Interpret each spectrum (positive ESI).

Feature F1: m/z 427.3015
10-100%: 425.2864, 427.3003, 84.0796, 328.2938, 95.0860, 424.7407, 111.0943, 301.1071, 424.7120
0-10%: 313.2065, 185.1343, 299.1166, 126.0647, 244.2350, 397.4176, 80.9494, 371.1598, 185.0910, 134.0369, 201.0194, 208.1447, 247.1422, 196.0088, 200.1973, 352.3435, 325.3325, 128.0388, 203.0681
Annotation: Low-mass fragments fit 95.0860 C7H11+, 84.0796 C5H10N+. No formula scored well. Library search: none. RT = 8.6 min

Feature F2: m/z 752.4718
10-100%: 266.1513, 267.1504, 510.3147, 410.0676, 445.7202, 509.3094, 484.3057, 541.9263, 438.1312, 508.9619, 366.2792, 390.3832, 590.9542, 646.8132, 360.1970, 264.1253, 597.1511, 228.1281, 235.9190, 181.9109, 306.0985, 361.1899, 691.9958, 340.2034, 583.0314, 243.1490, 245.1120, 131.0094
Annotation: Ranked ion formulas (unconfirmed): C37H71NO12P+ (score 0.15, explains 68%). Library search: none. RT = 5.5 min

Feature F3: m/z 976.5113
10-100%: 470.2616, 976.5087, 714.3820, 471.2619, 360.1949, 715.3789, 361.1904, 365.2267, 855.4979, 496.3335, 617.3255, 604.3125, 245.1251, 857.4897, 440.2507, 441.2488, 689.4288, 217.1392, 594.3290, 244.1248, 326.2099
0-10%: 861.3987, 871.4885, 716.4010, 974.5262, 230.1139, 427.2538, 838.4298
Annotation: Fragment formulas: 857.4897 C44H73O16+, 855.4979 C41H75O18+, 617.3255 C34H49O10+, 470.2616 C20H40NO11+, 365.2267 C28H29+, 360.1949 C24H26NO2+. Tentative composition C47H78NO20+. (p = 0.54). RT = 4.1 min

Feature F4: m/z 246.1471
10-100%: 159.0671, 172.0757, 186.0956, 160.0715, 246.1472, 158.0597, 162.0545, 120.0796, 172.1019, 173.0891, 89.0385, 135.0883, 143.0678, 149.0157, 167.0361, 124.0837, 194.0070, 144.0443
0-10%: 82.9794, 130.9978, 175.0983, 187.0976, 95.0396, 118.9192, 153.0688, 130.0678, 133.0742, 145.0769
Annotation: Fragment formulas: 172.0757 C11H10NO+, 158.0597 C10H8NO+. C15H20NO2+; most likely C15H19NO2 as [M+H]+. No structure assigned. (p = 0.71). RT = 5.1 min.
Structure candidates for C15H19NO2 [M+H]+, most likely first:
  2-(4-ethoxybutyl)-1H-quinolin-4-one, CCOCCCCc1cc(=O)c2ccccc2[nH]1 0.15
  none of these 0.85

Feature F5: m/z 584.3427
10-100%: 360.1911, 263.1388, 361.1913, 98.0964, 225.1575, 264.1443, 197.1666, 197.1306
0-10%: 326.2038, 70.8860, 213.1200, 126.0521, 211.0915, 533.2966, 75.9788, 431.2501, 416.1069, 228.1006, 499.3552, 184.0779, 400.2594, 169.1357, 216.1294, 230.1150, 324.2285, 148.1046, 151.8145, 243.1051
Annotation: Low-mass fragments fit 98.0964 C6H12N+. No formula scored well. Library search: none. RT = 4.6 min

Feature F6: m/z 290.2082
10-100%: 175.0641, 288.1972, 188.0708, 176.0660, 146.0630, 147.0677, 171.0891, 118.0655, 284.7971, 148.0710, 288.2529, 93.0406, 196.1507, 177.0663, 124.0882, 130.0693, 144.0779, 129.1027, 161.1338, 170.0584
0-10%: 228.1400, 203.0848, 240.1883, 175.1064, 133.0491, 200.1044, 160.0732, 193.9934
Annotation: Low-mass fragments fit 129.1027 C6H13N2O+. No formula scored well. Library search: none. RT = 7.9 min

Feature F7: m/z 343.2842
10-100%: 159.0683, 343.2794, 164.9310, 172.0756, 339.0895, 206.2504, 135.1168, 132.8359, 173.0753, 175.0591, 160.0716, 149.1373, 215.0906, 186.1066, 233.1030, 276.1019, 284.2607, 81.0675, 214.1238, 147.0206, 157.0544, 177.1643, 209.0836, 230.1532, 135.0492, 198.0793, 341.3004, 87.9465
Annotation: Low-mass fragments fit 135.1168 C10H15+. No formula scored well. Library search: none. RT = 8.3 min

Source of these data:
Study organism: Homo sapiens
Instrument: maXis
Preparation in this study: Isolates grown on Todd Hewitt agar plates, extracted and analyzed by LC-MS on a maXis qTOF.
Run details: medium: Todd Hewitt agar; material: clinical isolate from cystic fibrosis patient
Project: CF Strains Todd Hewitt Agar
